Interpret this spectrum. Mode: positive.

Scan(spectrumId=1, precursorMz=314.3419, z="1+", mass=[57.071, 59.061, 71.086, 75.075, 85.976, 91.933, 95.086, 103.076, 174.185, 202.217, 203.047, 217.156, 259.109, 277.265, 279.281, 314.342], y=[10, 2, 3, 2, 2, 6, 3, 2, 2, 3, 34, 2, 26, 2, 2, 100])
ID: Ion formula probably C20H44NO+. A better scan would help confirm this. RT = 3.1 min

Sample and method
Organism: Homo sapiens
Mass spectrometer: Q-Exactive
Study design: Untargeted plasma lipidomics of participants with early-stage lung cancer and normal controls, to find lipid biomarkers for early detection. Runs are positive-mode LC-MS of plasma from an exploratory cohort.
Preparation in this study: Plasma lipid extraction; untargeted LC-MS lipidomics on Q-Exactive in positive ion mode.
Method: positive mode LC-MS, Q-Exactive
Clinical group: early-stage lung cancer
Material: plasma
Project: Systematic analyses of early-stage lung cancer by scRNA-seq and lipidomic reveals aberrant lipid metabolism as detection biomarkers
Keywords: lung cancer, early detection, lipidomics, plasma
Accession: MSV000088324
